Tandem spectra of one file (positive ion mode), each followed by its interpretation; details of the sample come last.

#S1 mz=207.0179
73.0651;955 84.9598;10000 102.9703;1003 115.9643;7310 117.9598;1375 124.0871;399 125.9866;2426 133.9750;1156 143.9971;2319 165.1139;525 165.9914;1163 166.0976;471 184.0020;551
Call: Likely inorganic or metal-containing ion. Eluted at 299 s.

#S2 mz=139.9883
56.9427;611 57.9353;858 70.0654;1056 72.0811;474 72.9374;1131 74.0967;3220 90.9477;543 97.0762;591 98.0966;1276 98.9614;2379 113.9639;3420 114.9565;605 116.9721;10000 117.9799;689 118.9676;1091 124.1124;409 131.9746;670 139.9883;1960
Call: Likely inorganic or metal-containing ion. Eluted at 299 s.

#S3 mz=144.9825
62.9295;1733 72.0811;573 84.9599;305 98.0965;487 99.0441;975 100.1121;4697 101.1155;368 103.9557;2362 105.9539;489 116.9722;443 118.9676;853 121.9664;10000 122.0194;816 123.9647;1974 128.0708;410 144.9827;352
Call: Likely inorganic or metal-containing ion. A better scan would help confirm this. Eluted at 300 s.

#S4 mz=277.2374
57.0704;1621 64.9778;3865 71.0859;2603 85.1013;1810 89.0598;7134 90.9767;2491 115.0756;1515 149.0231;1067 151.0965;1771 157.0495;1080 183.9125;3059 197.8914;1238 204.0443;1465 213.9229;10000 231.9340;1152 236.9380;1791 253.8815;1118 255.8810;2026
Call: Ion formula C15H33O4+; adduct and structure open. Some main peaks are unassigned, so the spectrum may be mixed. Eluted at 301 s.

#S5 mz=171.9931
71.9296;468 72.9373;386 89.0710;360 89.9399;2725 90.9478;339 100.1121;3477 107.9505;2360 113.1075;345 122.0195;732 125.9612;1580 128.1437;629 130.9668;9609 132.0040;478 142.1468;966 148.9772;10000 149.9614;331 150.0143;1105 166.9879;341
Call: Likely inorganic or metal-containing ion. Eluted at 301 s.

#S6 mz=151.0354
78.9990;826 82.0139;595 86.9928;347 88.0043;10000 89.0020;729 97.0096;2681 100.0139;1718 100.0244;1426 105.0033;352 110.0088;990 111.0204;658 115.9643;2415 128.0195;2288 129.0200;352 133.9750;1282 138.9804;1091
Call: Probably not a sample metabolite as such: magnesium adduct ion, MgC5H7N2O2+. A better scan would help confirm this. Eluted at 301 s.

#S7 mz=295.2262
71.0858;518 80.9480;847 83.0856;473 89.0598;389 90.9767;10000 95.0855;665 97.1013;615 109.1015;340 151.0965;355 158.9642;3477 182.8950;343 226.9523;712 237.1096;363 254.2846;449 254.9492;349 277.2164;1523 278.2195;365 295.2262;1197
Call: C18H31O3+; most likely C18H30O3 as [M+H]+. No structure assigned. Some main peaks are unassigned, so the spectrum may be mixed. Eluted at 302 s.

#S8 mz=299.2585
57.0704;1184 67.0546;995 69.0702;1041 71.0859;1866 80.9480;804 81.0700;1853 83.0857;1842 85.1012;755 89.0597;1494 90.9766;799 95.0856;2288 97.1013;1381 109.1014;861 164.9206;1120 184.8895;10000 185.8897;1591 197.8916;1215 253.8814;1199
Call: Ion formula C18H35O3+; adduct and structure open. Some main peaks are unassigned, so the spectrum may be mixed. Eluted at 305 s.

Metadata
Instrument: Q Exactive
Study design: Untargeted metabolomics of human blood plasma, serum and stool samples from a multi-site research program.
Run type: blank
Dataset: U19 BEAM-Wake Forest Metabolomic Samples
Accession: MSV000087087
